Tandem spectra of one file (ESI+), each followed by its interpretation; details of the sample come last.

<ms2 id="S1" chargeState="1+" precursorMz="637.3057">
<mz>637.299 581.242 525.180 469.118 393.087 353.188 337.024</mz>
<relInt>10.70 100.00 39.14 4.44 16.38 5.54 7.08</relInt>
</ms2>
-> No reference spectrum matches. Ranked ion formulas (unconfirmed): C33H51O8P2+ 0.33. Precursor loses C4H8 to 581.242. Eluted at 9.0 min.

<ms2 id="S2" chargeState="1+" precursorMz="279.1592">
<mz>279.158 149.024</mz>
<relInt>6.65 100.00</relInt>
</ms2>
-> Tentatively Dibutyl phthalate, CCCCOC(=O)c1ccccc1C(=O)OCCCC or a related isomer (C16H22O4, [M+H]+). Class: Benzene and substituted derivatives. Eluted at 9.0 min.
Assigned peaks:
  279.158: precursor
  149.024: C8H5O3+ (loss of C8H18O)
Possible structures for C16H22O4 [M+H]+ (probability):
  Dibutyl phthalate, CCCCOC(=O)c1ccccc1C(=O)OCCCC 52%
  Diisobutyl phthalate, CC(C)COC(=O)c1ccccc1C(=O)OCC(C)C 7%
  MEHP, CCCCC(CC)COC(=O)c1ccccc1C(=O)O 5%
  something else 36%

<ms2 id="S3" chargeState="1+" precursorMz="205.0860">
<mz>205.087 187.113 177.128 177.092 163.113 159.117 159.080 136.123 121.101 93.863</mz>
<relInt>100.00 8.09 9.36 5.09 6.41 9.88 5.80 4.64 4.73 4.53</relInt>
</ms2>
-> Best ion formula, uncertain: C12H13O3+. A better scan would help confirm this. Eluted at 9.1 min.

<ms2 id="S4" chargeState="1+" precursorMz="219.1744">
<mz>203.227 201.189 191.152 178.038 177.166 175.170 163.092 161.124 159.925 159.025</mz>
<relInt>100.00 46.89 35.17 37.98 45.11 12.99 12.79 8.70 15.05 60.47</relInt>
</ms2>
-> Best ion formula, uncertain: C15H23O+. A better scan would help confirm this. Much of the strong signal is not assigned to this ion. Eluted at 9.1 min.

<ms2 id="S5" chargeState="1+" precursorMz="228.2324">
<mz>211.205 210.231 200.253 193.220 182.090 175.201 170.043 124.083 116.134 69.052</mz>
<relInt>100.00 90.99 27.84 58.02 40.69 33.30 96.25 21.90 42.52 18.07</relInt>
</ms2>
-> Best ion formula, uncertain: C14H30NO+. Eluted at 9.2 min.

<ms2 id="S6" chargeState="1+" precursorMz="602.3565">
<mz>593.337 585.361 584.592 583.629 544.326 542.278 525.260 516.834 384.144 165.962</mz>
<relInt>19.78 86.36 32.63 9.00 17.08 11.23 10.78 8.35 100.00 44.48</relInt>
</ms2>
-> Ion formula C34H49N3NaO5+; adduct and structure open. A better scan would help confirm this. Eluted at 9.3 min.

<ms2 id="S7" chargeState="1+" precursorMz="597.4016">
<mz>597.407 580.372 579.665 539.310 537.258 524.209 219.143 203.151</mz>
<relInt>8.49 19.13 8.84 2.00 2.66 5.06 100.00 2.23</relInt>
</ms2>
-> Ion formula C34H53N4O5+; adduct and structure open. This ion alone may not settle the call. Eluted at 9.3 min.

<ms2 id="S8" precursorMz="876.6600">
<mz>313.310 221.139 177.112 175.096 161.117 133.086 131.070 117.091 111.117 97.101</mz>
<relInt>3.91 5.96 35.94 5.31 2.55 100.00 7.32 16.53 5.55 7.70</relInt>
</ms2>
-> Likely formula C44H90O15 ([M+NH4]+, ion C44H94NO15+). Class: Organooxygen compounds. Eluted at 9.3 min.
Assigned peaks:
  221.139: C10H21O5+
  177.112: C8H17O4+
  175.096: C8H15O4+
  133.086: C6H13O3+
  131.070: C6H11O3+
  117.091: C6H13O2+
  111.117: C8H15+
  97.101: C7H13+
Possible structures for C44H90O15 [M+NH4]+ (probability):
  CCCCCCCCCCCCCCCCOCCOCCOCCOCCOCCOCCOCCOCCOCCOCCOCCOCCOCCOCCO 48%
  something else 52%

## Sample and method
Instrument: LTQ Velos ETD
Sample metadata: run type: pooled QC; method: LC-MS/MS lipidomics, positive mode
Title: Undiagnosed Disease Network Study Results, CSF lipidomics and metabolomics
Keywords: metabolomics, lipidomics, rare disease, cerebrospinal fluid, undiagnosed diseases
